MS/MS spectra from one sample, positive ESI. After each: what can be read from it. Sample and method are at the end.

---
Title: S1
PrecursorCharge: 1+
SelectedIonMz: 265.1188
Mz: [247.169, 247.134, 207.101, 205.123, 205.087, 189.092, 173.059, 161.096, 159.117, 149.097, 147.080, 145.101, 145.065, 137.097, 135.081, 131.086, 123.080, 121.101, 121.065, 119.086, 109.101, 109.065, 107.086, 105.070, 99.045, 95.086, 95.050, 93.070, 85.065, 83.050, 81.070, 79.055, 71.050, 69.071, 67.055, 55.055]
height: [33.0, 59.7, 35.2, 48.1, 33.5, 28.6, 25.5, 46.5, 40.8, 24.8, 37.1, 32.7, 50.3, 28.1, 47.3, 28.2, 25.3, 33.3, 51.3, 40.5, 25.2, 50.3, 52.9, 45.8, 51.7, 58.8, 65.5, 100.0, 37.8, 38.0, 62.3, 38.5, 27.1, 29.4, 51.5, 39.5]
Composition C13H17N2O4+; not identified further. A better scan would help confirm this. Confidence 0.93. Eluted at 8.8 min.
Peak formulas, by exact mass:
  55.055: C4H7+
  67.055: C5H7+
  69.071: C5H9+
  71.050: C4H7O+
  79.055: C6H7+
  81.070: C6H9+
  83.050: C5H7O+
  85.065: C5H9O+
  93.070: C7H9+
  95.050: C6H7O+
  95.086: C7H11+
  99.045: C5H7O2+
  105.070: C8H9+
  107.086: C8H11+
  109.065: C7H9O+
  109.101: C8H13+
  119.086: C9H11+
  121.065: C8H9O+
  121.101: C9H13+
  123.080: C8H11O+
  131.086: C10H11+
  135.081: C9H11O+
  137.097: C9H13O+
  145.065: C10H9O+
  145.101: C11H13+
  147.080: C10H11O+
  149.097: C10H13O+
  159.117: C12H15+
  161.096: C11H13O+
  173.059: C11H9O2+ loss of C2H8N2O2
  189.092: C12H13O2+ loss of CH4N2O2
  205.087: C12H13O3+ loss of CH4N2O
  207.101: C12H15O3+ loss of CH2N2O

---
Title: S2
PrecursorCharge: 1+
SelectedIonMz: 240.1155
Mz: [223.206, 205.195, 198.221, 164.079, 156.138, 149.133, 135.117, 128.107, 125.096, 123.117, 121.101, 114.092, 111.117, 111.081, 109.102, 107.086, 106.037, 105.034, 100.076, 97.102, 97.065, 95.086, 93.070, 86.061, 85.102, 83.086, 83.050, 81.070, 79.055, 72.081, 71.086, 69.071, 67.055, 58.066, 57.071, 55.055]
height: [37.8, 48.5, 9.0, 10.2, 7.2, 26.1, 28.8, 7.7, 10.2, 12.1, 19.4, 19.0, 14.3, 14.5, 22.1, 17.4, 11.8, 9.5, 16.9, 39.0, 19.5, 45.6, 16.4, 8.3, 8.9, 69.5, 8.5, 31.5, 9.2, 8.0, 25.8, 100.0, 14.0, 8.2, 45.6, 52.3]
Tentative composition C13H19ClNO+. Confidence 0.53. Eluted at 9.2 min.
Peak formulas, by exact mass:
  55.055: C4H7+
  57.071: C4H9+
  58.066: C3H8N+
  67.055: C5H7+
  69.071: C5H9+
  71.086: C5H11+
  72.081: C4H10N+
  79.055: C6H7+
  81.070: C6H9+
  83.050: C5H7O+
  83.086: C6H11+
  85.102: C6H13+
  86.061: C4H8NO+
  93.070: C7H9+
  95.086: C7H11+
  97.065: C6H9O+
  97.102: C7H13+
  100.076: C5H10NO+
  105.034: C7H5O+
  107.086: C8H11+
  109.102: C8H13+
  111.081: C7H11O+
  111.117: C8H15+
  114.092: C6H12NO+
  121.101: C9H13+
  123.117: C9H15+
  125.096: C8H13O+
  128.107: C7H14NO+
  135.117: C10H15+
  149.133: C11H17+ loss of C2H2ClNO
  156.138: C9H18NO+ loss of C4HCl

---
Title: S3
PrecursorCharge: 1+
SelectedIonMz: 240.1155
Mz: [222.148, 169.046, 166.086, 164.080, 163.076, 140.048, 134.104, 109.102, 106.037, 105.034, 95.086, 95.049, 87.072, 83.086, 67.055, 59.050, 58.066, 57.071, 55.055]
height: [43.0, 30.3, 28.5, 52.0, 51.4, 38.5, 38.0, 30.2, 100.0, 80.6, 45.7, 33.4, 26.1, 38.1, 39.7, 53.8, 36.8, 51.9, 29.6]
Tentative composition C13H19ClNO+. A better scan would help confirm this. Confidence 0.72. Eluted at 9.0 min.
Peak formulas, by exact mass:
  55.055: C4H7+
  57.071: C4H9+
  58.066: C3H8N+
  59.050: C3H7O+
  67.055: C5H7+
  83.086: C6H11+
  95.049: C6H7O+
  95.086: C7H11+
  105.034: C7H5O+
  109.102: C8H13+

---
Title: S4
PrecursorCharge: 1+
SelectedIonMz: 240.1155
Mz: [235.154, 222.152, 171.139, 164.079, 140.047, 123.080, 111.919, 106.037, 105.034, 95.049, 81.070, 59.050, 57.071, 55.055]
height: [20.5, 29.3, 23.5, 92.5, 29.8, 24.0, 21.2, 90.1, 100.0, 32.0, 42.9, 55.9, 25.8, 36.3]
Tentative composition C13H19ClNO+. Confidence 0.65. Eluted at 9.0 min.
Peak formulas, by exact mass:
  55.055: C4H7+
  57.071: C4H9+
  59.050: C3H7O+
  81.070: C6H9+
  95.049: C6H7O+
  105.034: C7H5O+
  123.080: C8H11O+

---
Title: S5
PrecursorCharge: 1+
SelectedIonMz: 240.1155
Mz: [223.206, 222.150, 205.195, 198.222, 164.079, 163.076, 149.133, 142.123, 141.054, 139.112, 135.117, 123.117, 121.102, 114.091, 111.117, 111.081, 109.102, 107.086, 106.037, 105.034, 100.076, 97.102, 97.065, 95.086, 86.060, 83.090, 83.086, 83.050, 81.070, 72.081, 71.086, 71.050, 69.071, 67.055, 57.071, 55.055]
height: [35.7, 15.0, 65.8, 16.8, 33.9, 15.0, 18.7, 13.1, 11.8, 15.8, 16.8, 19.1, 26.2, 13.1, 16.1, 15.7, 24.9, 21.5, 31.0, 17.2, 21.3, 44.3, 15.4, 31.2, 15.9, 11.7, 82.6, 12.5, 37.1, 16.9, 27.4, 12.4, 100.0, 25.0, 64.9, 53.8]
Tentative composition C13H19ClNO+. Confidence 0.53. Eluted at 9.2 min.
Peak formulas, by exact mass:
  55.055: C4H7+
  57.071: C4H9+
  67.055: C5H7+
  69.071: C5H9+
  71.050: C4H7O+
  71.086: C5H11+
  72.081: C4H10N+
  81.070: C6H9+
  83.050: C5H7O+
  83.086: C6H11+
  86.060: C4H8NO+
  95.086: C7H11+
  97.065: C6H9O+
  97.102: C7H13+
  100.076: C5H10NO+
  105.034: C7H5O+
  107.086: C8H11+
  109.102: C8H13+
  111.081: C7H11O+
  111.117: C8H15+
  114.091: C6H12NO+
  121.102: C9H13+
  123.117: C9H15+
  135.117: C10H15+
  139.112: C9H15O+
  142.123: C8H16NO+ loss of C5H3Cl
  149.133: C11H17+ loss of C2H2ClNO

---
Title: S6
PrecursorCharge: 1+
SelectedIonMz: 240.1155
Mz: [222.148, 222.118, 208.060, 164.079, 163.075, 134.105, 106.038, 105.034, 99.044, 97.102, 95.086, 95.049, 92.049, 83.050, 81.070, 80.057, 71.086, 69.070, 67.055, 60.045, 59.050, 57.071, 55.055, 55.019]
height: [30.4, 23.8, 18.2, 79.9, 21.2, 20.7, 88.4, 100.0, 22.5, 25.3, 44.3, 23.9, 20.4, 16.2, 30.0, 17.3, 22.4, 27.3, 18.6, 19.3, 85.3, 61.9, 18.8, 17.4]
Tentative composition C13H19ClNO+. Confidence 0.65. Eluted at 8.8 min.
Possible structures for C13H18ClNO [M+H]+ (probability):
  N-(6-chlorohexyl)benzamide, O=C(NCCCCCCCl)c1ccccc1, p=0.32
  something else, p=0.68
Peak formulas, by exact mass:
  55.019: C3H3O+
  55.055: C4H7+
  57.071: C4H9+
  59.050: C3H7O+
  60.045: C2H6NO+
  67.055: C5H7+
  69.070: C5H9+
  71.086: C5H11+
  81.070: C6H9+
  83.050: C5H7O+
  92.049: C6H6N+
  95.049: C6H7O+
  95.086: C7H11+
  97.102: C7H13+
  105.034: C7H5O+

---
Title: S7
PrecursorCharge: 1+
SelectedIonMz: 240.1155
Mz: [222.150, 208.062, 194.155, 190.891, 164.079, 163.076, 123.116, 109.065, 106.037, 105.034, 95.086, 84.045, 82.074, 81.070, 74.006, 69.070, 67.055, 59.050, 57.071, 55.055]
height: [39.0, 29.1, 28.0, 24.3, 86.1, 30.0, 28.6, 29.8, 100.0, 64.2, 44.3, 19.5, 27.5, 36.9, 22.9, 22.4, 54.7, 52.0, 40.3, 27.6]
Tentative composition C13H19ClNO+. A better scan would help confirm this. Confidence 0.72. Eluted at 8.9 min.
Peak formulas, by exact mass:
  55.055: C4H7+
  57.071: C4H9+
  59.050: C3H7O+
  67.055: C5H7+
  69.070: C5H9+
  81.070: C6H9+
  84.045: C4H6NO+
  95.086: C7H11+
  105.034: C7H5O+
  109.065: C7H9O+
  123.116: C9H15+

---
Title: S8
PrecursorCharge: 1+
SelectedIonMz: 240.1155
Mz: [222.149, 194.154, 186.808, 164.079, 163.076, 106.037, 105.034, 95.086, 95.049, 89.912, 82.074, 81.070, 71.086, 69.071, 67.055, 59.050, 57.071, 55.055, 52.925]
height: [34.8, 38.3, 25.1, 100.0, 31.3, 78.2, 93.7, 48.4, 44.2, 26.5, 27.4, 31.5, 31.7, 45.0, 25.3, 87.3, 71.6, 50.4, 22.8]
Tentative composition C13H19ClNO+. Confidence 0.65. Eluted at 8.8 min.
Possible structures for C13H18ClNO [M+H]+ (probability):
  N-(6-chlorohexyl)benzamide, O=C(NCCCCCCCl)c1ccccc1, p=0.32
  something else, p=0.68
Peak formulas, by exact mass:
  55.055: C4H7+
  57.071: C4H9+
  59.050: C3H7O+
  67.055: C5H7+
  69.071: C5H9+
  71.086: C5H11+
  81.070: C6H9+
  95.049: C6H7O+
  95.086: C7H11+
  105.034: C7H5O+

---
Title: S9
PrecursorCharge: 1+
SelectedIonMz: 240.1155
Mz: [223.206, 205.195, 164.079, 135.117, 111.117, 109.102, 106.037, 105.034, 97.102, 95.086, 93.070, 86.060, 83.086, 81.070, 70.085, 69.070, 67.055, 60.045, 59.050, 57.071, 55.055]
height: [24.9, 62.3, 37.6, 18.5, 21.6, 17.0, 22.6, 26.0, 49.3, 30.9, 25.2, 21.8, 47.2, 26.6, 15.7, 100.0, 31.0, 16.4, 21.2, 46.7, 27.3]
Tentative composition C13H19ClNO+. Confidence 0.51. Eluted at 9.2 min.
Peak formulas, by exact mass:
  55.055: C4H7+
  57.071: C4H9+
  59.050: C3H7O+
  60.045: C2H6NO+
  67.055: C5H7+
  69.070: C5H9+
  81.070: C6H9+
  83.086: C6H11+
  86.060: C4H8NO+
  93.070: C7H9+
  95.086: C7H11+
  97.102: C7H13+
  105.034: C7H5O+
  109.102: C8H13+
  111.117: C8H15+
  135.117: C10H15+

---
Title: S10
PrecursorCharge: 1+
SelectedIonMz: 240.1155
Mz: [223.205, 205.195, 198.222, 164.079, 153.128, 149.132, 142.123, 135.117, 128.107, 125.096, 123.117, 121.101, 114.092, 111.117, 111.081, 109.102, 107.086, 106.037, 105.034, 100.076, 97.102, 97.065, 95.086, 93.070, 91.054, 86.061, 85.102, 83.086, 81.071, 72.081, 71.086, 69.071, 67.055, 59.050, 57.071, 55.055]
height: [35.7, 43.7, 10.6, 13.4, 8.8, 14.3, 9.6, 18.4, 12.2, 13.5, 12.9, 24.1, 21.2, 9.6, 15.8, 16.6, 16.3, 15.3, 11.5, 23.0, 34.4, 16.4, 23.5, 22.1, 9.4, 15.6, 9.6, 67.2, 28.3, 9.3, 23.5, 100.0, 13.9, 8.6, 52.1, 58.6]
Tentative composition C13H19ClNO+. Confidence 0.53. Eluted at 9.2 min.
Peak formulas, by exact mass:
  55.055: C4H7+
  57.071: C4H9+
  59.050: C3H7O+
  67.055: C5H7+
  69.071: C5H9+
  71.086: C5H11+
  72.081: C4H10N+
  81.071: C6H9+
  83.086: C6H11+
  85.102: C6H13+
  86.061: C4H8NO+
  91.054: C7H7+
  93.070: C7H9+
  95.086: C7H11+
  97.065: C6H9O+
  97.102: C7H13+
  100.076: C5H10NO+
  105.034: C7H5O+
  107.086: C8H11+
  109.102: C8H13+
  111.081: C7H11O+
  111.117: C8H15+
  114.092: C6H12NO+
  121.101: C9H13+
  123.117: C9H15+
  125.096: C8H13O+
  128.107: C7H14NO+
  135.117: C10H15+
  142.123: C8H16NO+ loss of C5H3Cl
  149.132: C11H17+ loss of C2H2ClNO
  153.128: C10H17O+ loss of C3H2ClN

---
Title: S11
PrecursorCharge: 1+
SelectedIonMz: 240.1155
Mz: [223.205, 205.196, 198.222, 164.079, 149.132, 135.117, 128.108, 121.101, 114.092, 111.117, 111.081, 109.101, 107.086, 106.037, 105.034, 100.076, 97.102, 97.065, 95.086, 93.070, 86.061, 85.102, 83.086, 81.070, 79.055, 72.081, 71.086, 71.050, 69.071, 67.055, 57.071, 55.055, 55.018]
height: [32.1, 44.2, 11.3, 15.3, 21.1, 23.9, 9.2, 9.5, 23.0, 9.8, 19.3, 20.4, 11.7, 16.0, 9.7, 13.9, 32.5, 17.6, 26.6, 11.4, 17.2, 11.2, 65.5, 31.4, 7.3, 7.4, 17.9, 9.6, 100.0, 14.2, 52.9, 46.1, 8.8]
Tentative composition C13H19ClNO+. Confidence 0.53. Eluted at 9.2 min.
Peak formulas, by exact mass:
  55.018: C3H3O+
  55.055: C4H7+
  57.071: C4H9+
  67.055: C5H7+
  69.071: C5H9+
  71.050: C4H7O+
  71.086: C5H11+
  72.081: C4H10N+
  79.055: C6H7+
  81.070: C6H9+
  83.086: C6H11+
  85.102: C6H13+
  86.061: C4H8NO+
  93.070: C7H9+
  95.086: C7H11+
  97.065: C6H9O+
  97.102: C7H13+
  100.076: C5H10NO+
  105.034: C7H5O+
  107.086: C8H11+
  109.101: C8H13+
  111.081: C7H11O+
  111.117: C8H15+
  114.092: C6H12NO+
  121.101: C9H13+
  128.108: C7H14NO+
  135.117: C10H15+
  149.132: C11H17+ loss of C2H2ClNO

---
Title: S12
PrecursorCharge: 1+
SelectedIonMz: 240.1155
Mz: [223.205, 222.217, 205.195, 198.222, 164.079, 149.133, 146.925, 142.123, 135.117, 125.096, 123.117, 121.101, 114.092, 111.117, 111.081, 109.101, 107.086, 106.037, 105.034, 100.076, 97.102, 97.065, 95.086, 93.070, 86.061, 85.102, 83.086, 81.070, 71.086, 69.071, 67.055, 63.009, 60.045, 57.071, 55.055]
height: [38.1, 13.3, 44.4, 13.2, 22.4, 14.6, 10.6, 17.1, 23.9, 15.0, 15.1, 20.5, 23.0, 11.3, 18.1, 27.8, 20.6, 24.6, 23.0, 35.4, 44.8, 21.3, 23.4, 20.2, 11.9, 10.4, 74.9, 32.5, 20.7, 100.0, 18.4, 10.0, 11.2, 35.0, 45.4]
Tentative composition C13H19ClNO+. Confidence 0.53. Eluted at 9.2 min.
Peak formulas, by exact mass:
  55.055: C4H7+
  57.071: C4H9+
  60.045: C2H6NO+
  67.055: C5H7+
  69.071: C5H9+
  71.086: C5H11+
  81.070: C6H9+
  83.086: C6H11+
  85.102: C6H13+
  86.061: C4H8NO+
  93.070: C7H9+
  95.086: C7H11+
  97.065: C6H9O+
  97.102: C7H13+
  100.076: C5H10NO+
  105.034: C7H5O+
  107.086: C8H11+
  109.101: C8H13+
  111.081: C7H11O+
  111.117: C8H15+
  114.092: C6H12NO+
  121.101: C9H13+
  123.117: C9H15+
  125.096: C8H13O+
  135.117: C10H15+
  142.123: C8H16NO+ loss of C5H3Cl
  149.133: C11H17+ loss of C2H2ClNO

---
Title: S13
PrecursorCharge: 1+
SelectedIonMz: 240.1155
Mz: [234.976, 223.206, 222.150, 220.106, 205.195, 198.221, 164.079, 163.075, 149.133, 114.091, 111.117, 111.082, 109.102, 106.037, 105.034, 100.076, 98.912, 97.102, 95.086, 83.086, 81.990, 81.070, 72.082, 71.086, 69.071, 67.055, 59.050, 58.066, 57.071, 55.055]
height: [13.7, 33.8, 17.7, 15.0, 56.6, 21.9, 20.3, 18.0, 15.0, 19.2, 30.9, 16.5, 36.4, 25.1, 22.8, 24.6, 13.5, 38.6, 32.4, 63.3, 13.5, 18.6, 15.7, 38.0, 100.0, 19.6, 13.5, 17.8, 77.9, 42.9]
Tentative composition C13H19ClNO+. Confidence 0.53. Eluted at 9.2 min.
Peak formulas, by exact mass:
  55.055: C4H7+
  57.071: C4H9+
  58.066: C3H8N+
  59.050: C3H7O+
  67.055: C5H7+
  69.071: C5H9+
  71.086: C5H11+
  72.082: C4H10N+
  81.070: C6H9+
  83.086: C6H11+
  95.086: C7H11+
  97.102: C7H13+
  100.076: C5H10NO+
  105.034: C7H5O+
  109.102: C8H13+
  111.082: C7H11O+
  111.117: C8H15+
  114.091: C6H12NO+
  149.133: C11H17+ loss of C2H2ClNO

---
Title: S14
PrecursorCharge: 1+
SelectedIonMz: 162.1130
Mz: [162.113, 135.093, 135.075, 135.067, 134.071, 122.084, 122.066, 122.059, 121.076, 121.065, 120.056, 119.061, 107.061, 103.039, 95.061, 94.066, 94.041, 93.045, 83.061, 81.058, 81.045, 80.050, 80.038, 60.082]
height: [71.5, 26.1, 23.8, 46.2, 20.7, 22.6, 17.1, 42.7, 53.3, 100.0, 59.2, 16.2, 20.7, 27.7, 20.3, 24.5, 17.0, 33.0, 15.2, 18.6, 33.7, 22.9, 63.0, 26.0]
Composition C7H16NO3+; not identified further. A better scan would help confirm this. Eluted at 9.4 min.

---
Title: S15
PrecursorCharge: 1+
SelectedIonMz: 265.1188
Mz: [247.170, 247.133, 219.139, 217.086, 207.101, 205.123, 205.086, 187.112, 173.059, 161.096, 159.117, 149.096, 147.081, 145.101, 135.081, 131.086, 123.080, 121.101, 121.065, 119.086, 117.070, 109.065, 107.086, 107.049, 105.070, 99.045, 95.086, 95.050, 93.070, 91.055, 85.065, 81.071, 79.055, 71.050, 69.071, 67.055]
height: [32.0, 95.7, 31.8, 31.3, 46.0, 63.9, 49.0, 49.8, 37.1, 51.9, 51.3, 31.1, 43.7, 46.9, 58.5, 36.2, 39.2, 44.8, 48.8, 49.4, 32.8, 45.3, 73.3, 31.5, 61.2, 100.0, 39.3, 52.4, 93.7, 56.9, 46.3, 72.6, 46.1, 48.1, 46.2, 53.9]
Composition C13H17N2O4+; not identified further. A better scan would help confirm this. Confidence 0.93. Eluted at 9.1 min.
Peak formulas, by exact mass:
  67.055: C5H7+
  69.071: C5H9+
  71.050: C4H7O+
  79.055: C6H7+
  81.071: C6H9+
  85.065: C5H9O+
  91.055: C7H7+
  93.070: C7H9+
  95.050: C6H7O+
  95.086: C7H11+
  99.045: C5H7O2+
  105.070: C8H9+
  107.049: C7H7O+
  107.086: C8H11+
  109.065: C7H9O+
  117.070: C9H9+
  119.086: C9H11+
  121.065: C8H9O+
  121.101: C9H13+
  123.080: C8H11O+
  131.086: C10H11+
  135.081: C9H11O+
  145.101: C11H13+
  147.081: C10H11O+
  149.096: C10H13O+
  159.117: C12H15+
  161.096: C11H13O+
  173.059: C11H9O2+ loss of C2H8N2O2
  205.086: C12H13O3+ loss of CH4N2O
  207.101: C12H15O3+ loss of CH2N2O

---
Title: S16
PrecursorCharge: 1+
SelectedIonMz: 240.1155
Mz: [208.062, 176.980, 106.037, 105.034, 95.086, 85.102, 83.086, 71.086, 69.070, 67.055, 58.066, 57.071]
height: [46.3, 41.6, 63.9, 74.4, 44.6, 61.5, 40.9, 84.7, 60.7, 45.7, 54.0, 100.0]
Tentative composition C13H19ClNO+. A better scan would help confirm this. Confidence 0.72. Eluted at 9.3 min.
Peak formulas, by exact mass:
  57.071: C4H9+
  58.066: C3H8N+
  67.055: C5H7+
  69.070: C5H9+
  71.086: C5H11+
  83.086: C6H11+
  85.102: C6H13+
  95.086: C7H11+
  105.034: C7H5O+

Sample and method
Source given for the study: chemicals
Instrument: Q Exactive Plus
Time: 10080 min
Dose: 100 uM
Setting: Metal surface
Material: carnitine
Project: Swabbing Project Massive Documents data
MassIVE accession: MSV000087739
